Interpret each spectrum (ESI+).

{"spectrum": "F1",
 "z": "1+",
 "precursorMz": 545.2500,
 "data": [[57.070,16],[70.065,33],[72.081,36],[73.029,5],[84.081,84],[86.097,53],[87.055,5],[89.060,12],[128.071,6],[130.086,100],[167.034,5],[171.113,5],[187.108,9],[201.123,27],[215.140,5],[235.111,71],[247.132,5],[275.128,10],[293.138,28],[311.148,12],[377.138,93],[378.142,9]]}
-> Small ions: 89.060 C4H9O2+, 86.097 C5H12N+, 84.081 C5H10N+, 72.081 C4H10N+, 70.065 C4H8N+, 57.070 C4H9+. Formula: undetermined. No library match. Retention time: 126 s.

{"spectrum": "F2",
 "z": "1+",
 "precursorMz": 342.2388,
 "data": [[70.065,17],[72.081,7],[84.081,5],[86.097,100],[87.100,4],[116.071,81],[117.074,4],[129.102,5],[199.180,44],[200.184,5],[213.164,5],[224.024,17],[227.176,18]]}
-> [M+H]+ of C17H31N3O4; a weak lead is Ile-Ile-Pro, CCC(C)C(N)C(=O)NC(C(=O)N1CCCC1C(=O)O)C(C)CC or something close to it. Likely class: Carboxylic acids and derivatives. (p = 0.52). Retention time: 125 s.
Annotated peaks: 70.065 = C4H8N+; 72.081 = C4H10N+; 84.081 = C5H10N+; 86.097 = C5H12N+; 116.071 = C5H10NO2+; 129.102 = C6H13N2O+; 199.180 = C11H23N2O+ (C6H9NO3 lost); 213.164 = C16H21+ (CH11N3O4 lost); 227.176 = C12H23N2O2+ (C5H9NO2 lost)
Candidates for C17H31N3O4 [M+H]+, with the chance of each: Ile-Ile-Pro, CCC(C)C(N)C(=O)NC(C(=O)N1CCCC1C(=O)O)C(C)CC, p=0.25; Ile-Leu-Pro, CCC(C)C(N)C(=O)NC(CC(C)C)C(=O)N1CCCC1C(=O)O, p=0.08; Leu-Ile-Pro, CCC(C)C(NC(=O)C(N)CC(C)C)C(=O)N1CCCC1C(=O)O, p=0.05; Leu-Leu-Pro, CC(C)CC(N)C(=O)NC(CC(C)C)C(=O)N1CCCC1C(=O)O, p=0.05; none of these, p=0.57

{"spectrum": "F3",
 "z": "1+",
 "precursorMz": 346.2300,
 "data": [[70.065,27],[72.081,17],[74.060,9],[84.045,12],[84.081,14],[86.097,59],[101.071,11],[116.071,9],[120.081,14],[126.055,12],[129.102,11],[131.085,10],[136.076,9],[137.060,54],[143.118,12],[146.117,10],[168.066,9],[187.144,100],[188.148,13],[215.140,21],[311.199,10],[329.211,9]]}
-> Small ions: 131.085 C10H11+, 120.081 C8H10N+, 116.071 C5H10NO2+, 101.071 C4H9N2O+, 86.097 C5H12N+, 84.081 C5H10N+, 84.045 C4H6NO+, 74.060 C3H8NO+, 72.081 C4H10N+, 70.065 C4H8N+. Formula: undetermined. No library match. Retention time: 129 s.

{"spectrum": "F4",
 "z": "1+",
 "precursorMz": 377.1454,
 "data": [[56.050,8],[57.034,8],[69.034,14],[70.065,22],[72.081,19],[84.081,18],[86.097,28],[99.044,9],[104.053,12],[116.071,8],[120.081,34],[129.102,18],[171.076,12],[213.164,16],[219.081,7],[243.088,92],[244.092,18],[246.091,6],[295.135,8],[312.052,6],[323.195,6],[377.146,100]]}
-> [M+H]+ of C17H20N4O6, probably Riboflavin, Cc1cc2nc3c(=O)[nH]c(=O)nc-3n(CC(O)C(O)C(O)CO)c2cc1C. Likely class: Pteridines and derivatives. (p = 0.85). Retention time: 125 s.
Annotated peaks: 56.050 = C3H6N+; 57.034 = C3H5O+; 69.034 = C4H5O+; 70.065 = C4H8N+; 72.081 = C4H10N+; 84.081 = C5H10N+; 86.097 = C5H12N+; 99.044 = C5H7O2+; 116.071 = C5H10NO2+; 120.081 = C8H10N+; 129.102 = C6H13N2O+; 171.076 = C7H11N2O3+; 377.146 = C17H21N4O6+ (precursor)
Candidates for C17H20N4O6 [M+H]+, with the chance of each: Riboflavin, Cc1cc2nc3c(=O)[nH]c(=O)nc-3n(CC(O)C(O)C(O)CO)c2cc1C, p=0.85; none of these, p=0.15

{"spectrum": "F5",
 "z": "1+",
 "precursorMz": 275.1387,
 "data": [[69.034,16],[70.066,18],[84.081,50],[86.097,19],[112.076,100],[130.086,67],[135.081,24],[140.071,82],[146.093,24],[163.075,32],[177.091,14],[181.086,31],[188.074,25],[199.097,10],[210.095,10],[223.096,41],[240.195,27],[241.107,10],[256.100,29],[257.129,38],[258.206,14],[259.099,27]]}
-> Precursor loses H2O to 257.129. Tentative formulas, best first: C15H19N2O3+ (score 0.83, explains 65%). Top candidate: [M+H]+ of C15H18N2O3. Under C15H19N2O3+: peaks explained: 257.129 C15H17N2O2+, 181.086 C10H13O3+, 177.091 C11H13O2+, 163.075 C10H11O2+, 140.071 C7H10NO2+, 135.081 C9H11O+, 130.086 C6H12NO2+, 112.076 C6H10NO+, 86.097 C5H12N+, 84.081 C5H10N+, 70.066 C4H8N+, 69.034 C4H5O+. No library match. Retention time: 127 s.

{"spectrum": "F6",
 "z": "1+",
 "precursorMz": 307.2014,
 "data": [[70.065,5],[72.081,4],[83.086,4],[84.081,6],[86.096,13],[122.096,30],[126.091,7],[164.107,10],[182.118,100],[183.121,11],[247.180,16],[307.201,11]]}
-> Ion formula probably C17H27N2O3+. (p = 0.51). Retention time: 127 s.
Annotated peaks: 70.065 = C4H8N+; 72.081 = C4H10N+; 83.086 = C6H11+; 84.081 = C5H10N+; 86.096 = C5H12N+; 122.096 = C8H12N+ (C9H15NO3 lost); 126.091 = C7H12NO+ (C10H15NO2 lost); 164.107 = C10H14NO+ (C7H13NO2 lost); 182.118 = C10H16NO2+ (C7H11NO lost); 247.180 = C15H23N2O+ (C2H4O2 lost); 307.201 = C17H27N2O3+ (precursor)

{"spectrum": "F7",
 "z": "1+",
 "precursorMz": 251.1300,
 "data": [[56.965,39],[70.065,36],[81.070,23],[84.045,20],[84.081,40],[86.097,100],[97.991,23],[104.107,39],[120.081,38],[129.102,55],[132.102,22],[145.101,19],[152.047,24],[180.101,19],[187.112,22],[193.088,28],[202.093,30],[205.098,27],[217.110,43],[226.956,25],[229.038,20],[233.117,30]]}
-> Small ions: 145.101 C11H13+, 120.081 C8H10N+, 86.097 C5H12N+, 84.081 C5H10N+, 81.070 C6H9+, 70.065 C4H8N+. Formula: undetermined. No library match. Retention time: 127 s.

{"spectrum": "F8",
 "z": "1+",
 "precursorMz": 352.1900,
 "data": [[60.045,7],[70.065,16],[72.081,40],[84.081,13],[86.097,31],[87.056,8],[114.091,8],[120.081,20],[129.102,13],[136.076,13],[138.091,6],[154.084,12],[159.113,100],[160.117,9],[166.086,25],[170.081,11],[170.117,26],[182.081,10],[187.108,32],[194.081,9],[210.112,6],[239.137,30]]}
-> Ion formula probably C14H30N3O5S+. This ion alone may not settle the call. (p = 0.52). Retention time: 128 s.
Annotated peaks: 60.045 = C2H6NO+; 70.065 = C4H8N+; 72.081 = C4H10N+; 84.081 = C5H10N+; 86.097 = C5H12N+; 87.056 = C3H7N2O+; 114.091 = C6H12NO+; 120.081 = C8H10N+; 129.102 = C6H13N2O+; 136.076 = C8H10NO+; 138.091 = C8H12NO+; 159.113 = C7H15N2O2+ (C7H15NO3S lost); 166.086 = C9H12NO2+ (C5H18N2O3S lost); 170.081 = C8H12NO3+ (C6H18N2O2S lost); 170.117 = C9H16NO2+ (C5H14N2O3S lost); 182.081 = C9H12NO3+ (C5H18N2O2S lost); 187.108 = C8H15N2O3+ (C6H15NO2S lost); 210.112 = C11H16NO3+ (C3H14N2O2S lost)

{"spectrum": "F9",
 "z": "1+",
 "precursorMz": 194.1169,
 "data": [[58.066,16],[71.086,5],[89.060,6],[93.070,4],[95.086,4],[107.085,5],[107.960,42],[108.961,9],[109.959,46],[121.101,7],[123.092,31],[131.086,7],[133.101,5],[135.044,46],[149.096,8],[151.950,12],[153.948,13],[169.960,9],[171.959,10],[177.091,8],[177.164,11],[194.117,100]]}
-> Ion C11H16NO2+, likely [M+H]+ of C11H15NO2; structure open. Retention time: 129 s.

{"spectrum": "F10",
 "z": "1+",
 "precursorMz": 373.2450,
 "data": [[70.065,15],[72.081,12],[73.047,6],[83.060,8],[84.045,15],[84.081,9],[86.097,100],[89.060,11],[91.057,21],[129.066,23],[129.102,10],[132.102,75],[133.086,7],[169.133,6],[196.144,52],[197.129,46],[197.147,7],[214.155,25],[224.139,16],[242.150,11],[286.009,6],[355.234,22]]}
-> [M+H]+ of C17H32N4O5; a weak lead is Gln-Leu-Ile, CCC(C)C(NC(=O)C(CC(C)C)NC(=O)C(N)CCC(N)=O)C(=O)O or something close to it. (p = 0.52). Retention time: 129 s.
Annotated peaks: 70.065 = C4H8N+; 72.081 = C4H10N+; 83.060 = C4H7N2+; 84.045 = C4H6NO+; 84.081 = C5H10N+; 86.097 = C5H12N+; 129.066 = C5H9N2O2+; 129.102 = C6H13N2O+; 132.102 = C6H14NO2+; 169.133 = C9H17N2O+; 196.144 = C10H18N3O+ (C7H15NO4 lost); 197.129 = C10H17N2O2+ (C7H16N2O3 lost); 214.155 = C10H20N3O2+ (C7H13NO3 lost); 224.139 = C11H18N3O2+ (C6H15NO3 lost); 242.150 = C11H20N3O3+ (C6H13NO2 lost); 355.234 = C17H31N4O4+ (H2O lost)
Candidates for C17H32N4O5 [M+H]+, with the chance of each: Gln-Ile-Leu, CCC(C)C(NC(=O)C(N)CCC(N)=O)C(=O)NC(CC(C)C)C(=O)O, p=0.08; Gln-Leu-Ile, CCC(C)C(NC(=O)C(CC(C)C)NC(=O)C(N)CCC(N)=O)C(=O)O, p=0.05; Gln-Leu-Leu, CC(C)CC(NC(=O)C(CC(C)C)NC(=O)C(N)CCC(N)=O)C(=O)O, p=0.05; none of these, p=0.82

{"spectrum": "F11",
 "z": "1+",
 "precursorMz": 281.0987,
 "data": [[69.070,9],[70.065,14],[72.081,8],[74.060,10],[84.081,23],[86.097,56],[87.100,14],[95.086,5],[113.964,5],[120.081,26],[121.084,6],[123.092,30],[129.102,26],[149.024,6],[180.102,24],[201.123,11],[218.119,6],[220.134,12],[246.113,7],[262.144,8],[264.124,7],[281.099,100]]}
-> Ion formula probably C10H21N2O3S2+. The call may need more than this one scan. (p = 0.55). Retention time: 128 s.
Annotated peaks: 69.070 = C5H9+; 70.065 = C4H8N+; 72.081 = C4H10N+; 74.060 = C3H8NO+; 84.081 = C5H10N+ (C5H11NO3S2 lost); 86.097 = C5H12N+ (C5H9NO3S2 lost); 95.086 = C7H11+ (C3H10N2O3S2 lost); 113.964 = C3NO2S+ (C7H21NOS lost); 120.081 = C8H10N+ (C2H11NO3S2 lost); 123.092 = C7H11N2+ (C3H10O3S2 lost); 129.102 = C6H13N2O+ (C4H8O2S2 lost); 149.024 = C8H5O3+ (C2H16N2S2 lost); 180.102 = C10H14NO2+ (H7NOS2 lost); 201.123 = C9H17N2O3+ (CH4S2 lost); 281.099 = C10H21N2O3S2+ (precursor)
Candidates for C10H20N2O3S2 [M+H]+, with the chance of each: H-met-met-oh, CSCCC(N)C(=O)NC(CCSC)C(=O)O, p=0.41; none of these, p=0.59

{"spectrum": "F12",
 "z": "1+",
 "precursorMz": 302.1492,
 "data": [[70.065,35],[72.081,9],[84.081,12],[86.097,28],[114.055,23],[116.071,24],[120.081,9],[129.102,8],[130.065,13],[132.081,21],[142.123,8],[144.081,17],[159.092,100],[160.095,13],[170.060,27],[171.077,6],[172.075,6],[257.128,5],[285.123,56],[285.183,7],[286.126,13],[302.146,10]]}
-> Likely trp-pro, NC(Cc1c[nH]c2ccccc12)C(=O)N1CCCC1C(=O)O or a close isomer (C16H19N3O3, [M+H]+). Likely class: Carboxylic acids and derivatives. (p = 0.78). Retention time: 127 s.
Annotated peaks: 70.065 = C4H8N+; 72.081 = C4H10N+; 84.081 = C5H10N+; 86.097 = C5H12N+; 114.055 = C5H8NO2+ (C11H12N2O lost); 116.071 = C5H10NO2+ (C11H10N2O lost); 120.081 = C8H10N+ (C8H10N2O3 lost); 129.102 = C6H13N2O+ (C10H7NO2 lost); 130.065 = C9H8N+ (C7H12N2O3 lost); 132.081 = C9H10N+ (C7H10N2O3 lost); 142.123 = C8H16NO+ (C8H4N2O2 lost); 144.081 = C10H10N+ (C6H10N2O3 lost); 159.092 = C10H11N2+ (C6H9NO3 lost); 170.060 = C11H8NO+ (C5H12N2O2 lost); 171.077 = C7H11N2O3+ (C9H9N lost); 172.075 = C11H10NO+ (C5H10N2O2 lost); 257.128 = C15H17N2O2+ (CH3NO lost); 285.123 = C16H17N2O3+ (NH3 lost)
Candidates for C16H19N3O3 [M+H]+, with the chance of each: trp-pro, NC(Cc1c[nH]c2ccccc12)C(=O)N1CCCC1C(=O)O, p=0.78; none of these, p=0.22

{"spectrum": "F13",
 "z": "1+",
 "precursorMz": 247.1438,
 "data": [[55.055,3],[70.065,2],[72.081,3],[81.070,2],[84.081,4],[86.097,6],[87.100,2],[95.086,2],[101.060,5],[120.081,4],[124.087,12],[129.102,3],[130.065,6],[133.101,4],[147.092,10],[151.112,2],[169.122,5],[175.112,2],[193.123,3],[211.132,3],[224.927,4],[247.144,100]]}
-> Ion formula C14H19N2O2+; adduct and structure open. (p = 0.96). Retention time: 124 s.
Annotated peaks: 55.055 = C4H7+ (C10H12N2O2 lost); 70.065 = C4H8N+ (C10H11NO2 lost); 72.081 = C4H10N+ (C10H9NO2 lost); 81.070 = C6H9+ (C8H10N2O2 lost); 84.081 = C5H10N+ (C9H9NO2 lost); 86.097 = C5H12N+ (C9H7NO2 lost); 95.086 = C7H11+ (C7H8N2O2 lost); 101.060 = C5H9O2+ (C9H10N2 lost); 120.081 = C8H10N+ (C6H9NO2 lost); 129.102 = C6H13N2O+ (C8H6O lost); 130.065 = C9H8N+ (C5H11NO2 lost); 133.101 = C10H13+ (C4H6N2O2 lost); 147.092 = C9H11N2+ (C5H8O2 lost); 151.112 = C10H15O+ (C4H4N2O lost); 169.122 = C10H17O2+ (C4H2N2 lost); 175.112 = C12H15O+ (C2H4N2O lost); 193.123 = C12H17O2+ (C2H2N2 lost); 247.144 = C14H19N2O2+ (precursor)

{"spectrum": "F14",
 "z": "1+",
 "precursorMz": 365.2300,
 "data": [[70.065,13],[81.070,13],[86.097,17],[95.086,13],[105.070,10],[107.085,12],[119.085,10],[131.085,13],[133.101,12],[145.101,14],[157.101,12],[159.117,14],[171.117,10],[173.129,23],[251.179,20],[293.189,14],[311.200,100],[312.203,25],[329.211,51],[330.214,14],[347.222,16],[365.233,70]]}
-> Precursor loses 2 H2O to 329.211, 3 H2O to 311.200. Small ions: 171.117 C13H15+, 159.117 C12H15+, 157.101 C12H13+, 145.101 C11H13+, 133.101 C10H13+, 131.085 C10H11+, 119.085 C9H11+, 107.085 C8H11+, 105.070 C8H9+, 95.086 C7H11+, 86.097 C5H12N+, 81.070 C6H9+, 70.065 C4H8N+. Formula: undetermined. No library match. Retention time: 126 s.

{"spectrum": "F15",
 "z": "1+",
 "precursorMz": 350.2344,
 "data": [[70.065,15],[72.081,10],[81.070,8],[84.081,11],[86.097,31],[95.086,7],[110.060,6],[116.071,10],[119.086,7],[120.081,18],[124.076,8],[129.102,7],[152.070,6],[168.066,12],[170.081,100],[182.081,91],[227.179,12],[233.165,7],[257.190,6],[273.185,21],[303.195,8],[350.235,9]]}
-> Ion formula probably C20H32NO4+. This scan alone may not settle the call. (p = 0.82). Retention time: 125 s.
Annotated peaks: 70.065 = C4H8N+; 72.081 = C4H10N+; 81.070 = C6H9+; 84.081 = C5H10N+; 86.097 = C5H12N+; 95.086 = C7H11+; 110.060 = C6H8NO+; 116.071 = C5H10NO2+; 119.086 = C9H11+; 120.081 = C8H10N+; 124.076 = C7H10NO+; 152.070 = C8H10NO2+ (C12H22O2 lost); 168.066 = C8H10NO3+ (C12H22O lost); 170.081 = C8H12NO3+ (C12H20O lost); 182.081 = C9H12NO3+ (C11H20O lost); 227.179 = C17H23+ (C3H9NO4 lost); 257.190 = C18H25O+ (C2H7NO3 lost); 273.185 = C18H25O2+ (C2H7NO2 lost); 303.195 = C19H27O3+ (CH5NO lost); 350.235 = C20H32NO4+ (precursor)
Candidates for C20H31NO4 [M+H]+, with the chance of each: CC12CCC3C(CCC4C(C)(C(=O)O)CCC(O)C34C)(CC1=NO)C2, p=0.04; CC1(C(=O)O)CCCC2(C)C3CCC4(CO)CC3(CCC12)CC4=NO, p=0.04; CC12CC3(CCC4C(C)(C(=O)O)CCCC4(C)C3CC1O)CC(=O)N2, p=0.03; CC12CCC3C4(C)CCCC(C)(C(=O)O)C4CC(O)C3(CC(=O)N1)C2, p=0.03; none of these, p=0.86

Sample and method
Organism: Rattus norvegicus
Instrument: Q Exactive
Preparation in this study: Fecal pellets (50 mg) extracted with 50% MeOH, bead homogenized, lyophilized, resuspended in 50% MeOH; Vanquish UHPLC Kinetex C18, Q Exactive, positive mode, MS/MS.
Material: feces
Study: ONR RatStudy
Keywords: Sleep Deprivation
MassIVE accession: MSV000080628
